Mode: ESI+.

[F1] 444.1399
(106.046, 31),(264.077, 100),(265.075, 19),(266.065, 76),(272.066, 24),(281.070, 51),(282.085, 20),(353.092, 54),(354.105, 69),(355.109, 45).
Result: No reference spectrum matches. Tentative formulas, best first: C22H26N3O3S2+, score 0.13. Losses from the precursor: C6H10O5 to 282.085, C6H12O6 to 264.077. tR 0.2 min.

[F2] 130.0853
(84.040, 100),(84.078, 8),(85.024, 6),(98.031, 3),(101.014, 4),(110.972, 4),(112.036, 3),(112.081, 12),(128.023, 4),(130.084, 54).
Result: The ion is C6H12NO2+. tR 0.3 min.

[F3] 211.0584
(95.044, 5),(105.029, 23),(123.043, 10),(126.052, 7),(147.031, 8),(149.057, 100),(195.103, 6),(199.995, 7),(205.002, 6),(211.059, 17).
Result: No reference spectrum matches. Tentative formulas, best first: C4H12N4O4P+, score 0.21; C10H11O5+, score 0.15. tR 0.6 min.

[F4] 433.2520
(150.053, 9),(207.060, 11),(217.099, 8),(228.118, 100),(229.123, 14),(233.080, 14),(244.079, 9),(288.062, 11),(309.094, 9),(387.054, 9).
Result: [2M+Na]+ of C9H19NO4; a weak lead is Dexpanthenol, CC(C)(CO)C(O)C(=O)NCCCO or something close to it. This ion alone may not settle the call. tR 0.9 min.
Peaks: 228.118 C9H19NNaO4+; 233.080 C13H13O4+; 244.079 C8H15NNaO6+

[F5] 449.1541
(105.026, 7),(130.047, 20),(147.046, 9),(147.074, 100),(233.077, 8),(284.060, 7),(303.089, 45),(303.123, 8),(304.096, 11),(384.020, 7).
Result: Ion C21H25N2O9+, likely [M+H]+ of C21H24N2O9; structure open. This scan alone may not settle the call. tR 2.0 min.
Peaks: 147.074 C5H11N2O3+; 303.123 C17H19O5+; 304.096 C19H14NO3+
Candidates for C21H24N2O9 [M+H]+, with the chance of each: 0.12 NC(=O)CCC(NCc1c(O)cc(O)c2c1OC(c1ccc(O)c(O)c1)C(O)C2)C(=O)O (in silico); 0.88 something else

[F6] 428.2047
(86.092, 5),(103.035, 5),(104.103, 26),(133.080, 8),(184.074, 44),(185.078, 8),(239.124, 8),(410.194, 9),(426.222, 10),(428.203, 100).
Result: Tentative composition C17H35NO9P+. This scan alone may not settle the call. tR 2.5 min.

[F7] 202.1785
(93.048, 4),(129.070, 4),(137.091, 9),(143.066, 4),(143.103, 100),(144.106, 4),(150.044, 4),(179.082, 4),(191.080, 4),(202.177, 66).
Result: The ion is C11H24NO2+. This scan alone may not settle the call. Some main peaks are unassigned, so the spectrum may be mixed. tR 2.6 min.

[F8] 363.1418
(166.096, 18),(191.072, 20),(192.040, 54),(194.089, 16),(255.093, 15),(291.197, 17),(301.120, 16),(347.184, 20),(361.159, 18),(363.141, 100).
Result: Tentative composition C19H23O7+. This scan alone may not settle the call. tR 2.8 min.

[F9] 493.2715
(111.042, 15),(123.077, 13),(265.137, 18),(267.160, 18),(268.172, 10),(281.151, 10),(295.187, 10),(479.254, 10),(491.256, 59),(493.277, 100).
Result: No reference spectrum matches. Tentative formulas, best first: C26H41N2O5S+, score 0.17. tR 3.1 min.

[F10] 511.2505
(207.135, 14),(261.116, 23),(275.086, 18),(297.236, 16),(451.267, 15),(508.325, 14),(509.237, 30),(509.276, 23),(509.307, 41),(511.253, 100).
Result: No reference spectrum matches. No formula scored well. tR 3.5 min.

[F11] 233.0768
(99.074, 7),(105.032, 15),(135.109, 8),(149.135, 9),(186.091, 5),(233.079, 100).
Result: Tentative composition C11H14NaO4+. Possibly formed in the source. tR 4.3 min.

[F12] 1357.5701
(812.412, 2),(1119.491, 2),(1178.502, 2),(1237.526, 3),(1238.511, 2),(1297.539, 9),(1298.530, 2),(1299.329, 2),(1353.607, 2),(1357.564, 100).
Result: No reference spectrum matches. No formula scored well. Losses from the precursor: C2H4O2 to 1297.539. tR 4.3 min.

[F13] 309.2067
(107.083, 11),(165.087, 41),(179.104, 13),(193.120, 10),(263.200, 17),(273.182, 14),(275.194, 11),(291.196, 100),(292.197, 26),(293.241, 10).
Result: Tentative composition C18H29O4+. tR 4.4 min.
Peaks: 193.120 C12H17O2+; 263.200 C17H27O2+ (loss of CH2O2); 273.182 C18H25O2+ (loss of 2 H2O); 291.196 C18H27O3+ (loss of H2O)

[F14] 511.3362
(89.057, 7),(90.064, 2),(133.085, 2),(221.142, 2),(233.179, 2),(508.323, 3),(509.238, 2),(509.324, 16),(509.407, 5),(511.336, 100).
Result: The ion is C30H48NaO5+. This ion alone may not settle the call. tR 5.1 min.

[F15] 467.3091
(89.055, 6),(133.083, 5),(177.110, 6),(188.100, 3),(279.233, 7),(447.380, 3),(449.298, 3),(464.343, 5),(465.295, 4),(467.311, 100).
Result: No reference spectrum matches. No formula scored well. Losses from the precursor: H2O to 449.298. tR 5.1 min.

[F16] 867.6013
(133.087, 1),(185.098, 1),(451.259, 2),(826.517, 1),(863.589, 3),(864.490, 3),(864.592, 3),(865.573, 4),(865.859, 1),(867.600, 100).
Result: Tentative composition C43H88NaO15+. This ion alone may not settle the call. tR 5.1 min.

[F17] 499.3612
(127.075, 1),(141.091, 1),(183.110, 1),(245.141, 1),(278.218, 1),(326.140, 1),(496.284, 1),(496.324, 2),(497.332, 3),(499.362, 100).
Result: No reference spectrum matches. No formula scored well. tR 5.5 min.

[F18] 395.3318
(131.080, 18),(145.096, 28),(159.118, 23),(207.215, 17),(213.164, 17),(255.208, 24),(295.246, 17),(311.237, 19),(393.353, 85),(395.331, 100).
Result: Tentative composition C28H43O+. This scan alone may not settle the call. tR 5.7 min.

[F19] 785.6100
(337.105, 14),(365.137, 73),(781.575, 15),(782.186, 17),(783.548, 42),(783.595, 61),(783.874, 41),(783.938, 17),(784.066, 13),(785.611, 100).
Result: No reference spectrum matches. No formula scored well. tR 6.2 min.

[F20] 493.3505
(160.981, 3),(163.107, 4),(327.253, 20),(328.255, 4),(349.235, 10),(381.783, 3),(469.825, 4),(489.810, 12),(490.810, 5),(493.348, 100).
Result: Tentative composition C27H50NaO6+. tR 6.3 min.

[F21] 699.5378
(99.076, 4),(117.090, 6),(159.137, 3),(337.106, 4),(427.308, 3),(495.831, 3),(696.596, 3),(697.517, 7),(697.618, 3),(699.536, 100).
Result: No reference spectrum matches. No formula scored well. tR 6.6 min.

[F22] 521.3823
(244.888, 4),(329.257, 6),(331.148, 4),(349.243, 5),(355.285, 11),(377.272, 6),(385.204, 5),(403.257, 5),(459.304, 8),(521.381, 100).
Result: Tentative composition C29H54NaO6+. This scan alone may not settle the call. tR 6.6 min.

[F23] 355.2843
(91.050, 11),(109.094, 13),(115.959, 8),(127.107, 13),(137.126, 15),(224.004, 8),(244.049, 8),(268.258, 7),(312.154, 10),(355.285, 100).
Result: Tentative composition C21H39O4+. This scan alone may not settle the call. tR 6.6 min.

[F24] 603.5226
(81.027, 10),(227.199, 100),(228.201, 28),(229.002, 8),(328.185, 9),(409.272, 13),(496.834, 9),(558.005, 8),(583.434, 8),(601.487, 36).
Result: Ion C35H71O7+, likely [M+H]+ of C35H70O7; structure open. This scan alone may not settle the call. tR 6.9 min.
Peaks: 227.199 C14H27O2+
Candidates for C35H70O7 [M+H]+, with the chance of each: 0.40 CCCCCCCCCCCCCOCCOCCOCCOCCOCCOC(=O)CCCCCCCCCCC; 0.60 something else

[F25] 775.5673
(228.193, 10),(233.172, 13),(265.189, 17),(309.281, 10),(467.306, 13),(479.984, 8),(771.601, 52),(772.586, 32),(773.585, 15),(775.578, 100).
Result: Tentative composition C44H80NaO9+. This ion alone may not settle the call. tR 7.0 min.

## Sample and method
Source: Homo sapiens
MS platform: maXis
Clinical group: healthy
Material: skin
Study: DrugMetabolism
